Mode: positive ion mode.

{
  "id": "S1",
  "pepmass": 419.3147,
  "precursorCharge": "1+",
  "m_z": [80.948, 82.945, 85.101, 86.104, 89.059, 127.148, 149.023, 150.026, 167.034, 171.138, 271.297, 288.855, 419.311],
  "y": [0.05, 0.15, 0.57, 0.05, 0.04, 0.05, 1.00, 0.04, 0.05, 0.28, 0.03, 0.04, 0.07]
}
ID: [M+H]+ of C26H42O4; a weak lead is Diisononyl phthalate, CC(C)CCCCCCOC(=O)c1ccccc1C(=O)OCCCCCCC(C)C or something close to it. Likely class: Benzene and substituted derivatives. Retention time: 573 s.
Assigned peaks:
85.101: C6H13+
127.148: C9H19+
149.023: C8H5O3+
167.034: C8H7O4+
171.138: C10H19O2+
419.311: precursor
Candidates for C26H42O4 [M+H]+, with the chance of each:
61% Diisononyl phthalate, CC(C)CCCCCCOC(=O)c1ccccc1C(=O)OCCCCCCC(C)C
4% Bis(3,5,5-trimethylhexyl) phthalate, CC(CCOC(=O)c1ccccc1C(=O)OCCC(C)CC(C)(C)C)CC(C)(C)C
35% other

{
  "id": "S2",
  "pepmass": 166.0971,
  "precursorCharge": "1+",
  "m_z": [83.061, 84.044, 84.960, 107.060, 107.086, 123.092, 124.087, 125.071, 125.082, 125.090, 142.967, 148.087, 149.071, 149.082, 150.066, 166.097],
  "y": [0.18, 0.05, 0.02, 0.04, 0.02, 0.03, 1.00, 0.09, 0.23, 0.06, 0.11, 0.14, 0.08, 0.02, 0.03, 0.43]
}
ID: Likely formula C8H11N3O ([M+H]+, ion C8H12N3O+). Retention time: 573 s.
Assigned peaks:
83.061: C4H7N2+ loss of C4H5NO
84.044: C4H6NO+ loss of C4H6N2
124.087: C6H10N3+ loss of C2H2O
125.071: C6H9N2O+ loss of C2H3N
148.087: C8H10N3+ loss of H2O
149.071: C8H9N2O+ loss of NH3
166.097: precursor
Candidates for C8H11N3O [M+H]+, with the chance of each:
9% N-(2,5-dimethylpyrimidin-4-yl)acetamide, CC(=O)Nc1nc(C)ncc1C (in silico)
4% CC(=O)Nc1cnc(C)nc1C (in silico)
4% CC(=O)Nc1nc(C)cnc1C (in silico)
83% other

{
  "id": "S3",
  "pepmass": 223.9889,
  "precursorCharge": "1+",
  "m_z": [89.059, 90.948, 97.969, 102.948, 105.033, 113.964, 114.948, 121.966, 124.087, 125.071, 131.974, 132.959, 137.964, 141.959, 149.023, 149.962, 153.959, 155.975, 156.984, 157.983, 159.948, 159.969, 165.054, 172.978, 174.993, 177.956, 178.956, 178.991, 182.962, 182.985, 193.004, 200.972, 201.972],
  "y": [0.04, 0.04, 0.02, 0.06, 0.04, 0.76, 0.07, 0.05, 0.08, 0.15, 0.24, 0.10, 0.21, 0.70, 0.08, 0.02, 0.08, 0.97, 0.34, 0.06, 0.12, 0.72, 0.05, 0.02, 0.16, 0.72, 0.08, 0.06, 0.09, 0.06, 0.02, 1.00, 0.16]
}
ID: Reads as inorganic or metal-containing ion. Retention time: 574 s.

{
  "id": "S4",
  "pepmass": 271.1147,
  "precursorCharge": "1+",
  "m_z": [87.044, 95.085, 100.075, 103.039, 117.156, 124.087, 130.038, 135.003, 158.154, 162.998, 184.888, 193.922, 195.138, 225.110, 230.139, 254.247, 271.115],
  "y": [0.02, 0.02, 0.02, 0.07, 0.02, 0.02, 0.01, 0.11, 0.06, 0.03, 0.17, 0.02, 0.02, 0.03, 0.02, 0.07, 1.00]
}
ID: Neutral losses: CH2O2 to 225.110. By mass alone: 103.039 C4H7O3+, 95.085 C7H11+, 87.044 C4H7O2+. Retention time: 571 s.

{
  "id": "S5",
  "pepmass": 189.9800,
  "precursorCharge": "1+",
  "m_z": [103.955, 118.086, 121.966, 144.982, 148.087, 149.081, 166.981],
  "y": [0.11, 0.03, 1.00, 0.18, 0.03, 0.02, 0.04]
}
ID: Reads as inorganic or metal-containing ion. Retention time: 573 s.

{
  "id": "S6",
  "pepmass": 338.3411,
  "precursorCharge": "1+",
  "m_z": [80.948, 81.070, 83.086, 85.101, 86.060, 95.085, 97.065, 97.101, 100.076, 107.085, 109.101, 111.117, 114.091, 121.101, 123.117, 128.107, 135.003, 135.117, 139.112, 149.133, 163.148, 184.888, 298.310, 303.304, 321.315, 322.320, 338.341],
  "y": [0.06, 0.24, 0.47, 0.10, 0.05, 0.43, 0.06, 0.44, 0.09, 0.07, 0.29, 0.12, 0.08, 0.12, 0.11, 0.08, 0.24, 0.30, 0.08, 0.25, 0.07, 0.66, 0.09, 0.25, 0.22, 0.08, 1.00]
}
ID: Ion formula C22H44NO+; adduct and structure open. Retention time: 570 s.
Assigned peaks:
81.070: C6H9+
83.086: C6H11+
85.101: C6H13+
86.060: C4H8NO+
95.085: C7H11+
97.065: C6H9O+
97.101: C7H13+
100.076: C5H10NO+
107.085: C8H11+
109.101: C8H13+
111.117: C8H15+
114.091: C6H12NO+
121.101: C9H13+
123.117: C9H15+
128.107: C7H14NO+
135.117: C10H15+
139.112: C9H15O+
149.133: C11H17+
163.148: C12H19+
298.310: C19H40NO+ loss of C3H4
303.304: C22H39+ loss of H2O + NH3
321.315: C22H41O+ loss of NH3
338.341: precursor

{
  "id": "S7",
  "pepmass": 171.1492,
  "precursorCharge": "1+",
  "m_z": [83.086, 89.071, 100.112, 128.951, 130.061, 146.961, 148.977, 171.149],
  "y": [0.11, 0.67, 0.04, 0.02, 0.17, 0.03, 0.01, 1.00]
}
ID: Likely formula C9H18N2O ([M+H]+, ion C9H19N2O+). Retention time: 573 s.
Assigned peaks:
83.086: C6H11+ loss of C3H8N2O
89.071: C3H9N2O+ loss of C6H10
100.112: C6H14N+ loss of C3H5NO
171.149: precursor
Candidates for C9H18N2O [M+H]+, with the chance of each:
5% 2-amino-N-cyclohexylpropanamide, CC(N)C(=O)NC1CCCCC1
4% 2-(methylamino)-N-(1-methylcyclopentyl)acetamide, CNCC(=O)NC1(C)CCCC1
4% 1-Cyclohexyl-3-ethylurea, CCNC(=O)NC1CCCCC1
87% other

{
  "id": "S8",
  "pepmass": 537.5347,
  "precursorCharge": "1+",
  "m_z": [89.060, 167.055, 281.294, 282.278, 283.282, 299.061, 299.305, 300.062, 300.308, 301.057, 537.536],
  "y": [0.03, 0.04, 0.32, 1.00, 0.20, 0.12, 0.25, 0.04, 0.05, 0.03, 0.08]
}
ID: [M+H]+ of C34H68N2O2; a weak lead is N-[2-(hexadecanoylamino)ethyl]hexadecanamide, CCCCCCCCCCCCCCCC(=O)NCCNC(=O)CCCCCCCCCCCCCCC or something close to it. Likely class: Fatty Acyls. Retention time: 570 s.
Assigned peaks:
281.294: C18H37N2+
282.278: C18H36NO+
299.305: C18H39N2O+
537.536: precursor
Candidates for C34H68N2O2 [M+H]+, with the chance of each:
61% N-[2-(hexadecanoylamino)ethyl]hexadecanamide, CCCCCCCCCCCCCCCC(=O)NCCNC(=O)CCCCCCCCCCCCCCC
4% 2-hexyl-N-[2-(2-hexyldecanoylamino)ethyl]decanamide, CCCCCCCCC(CCCCCC)C(=O)NCCNC(=O)C(CCCCCC)CCCCCCCC
35% other

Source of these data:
Instrument: Q Exactive
This injection: run type: blank
Data set: ONR RatStudy
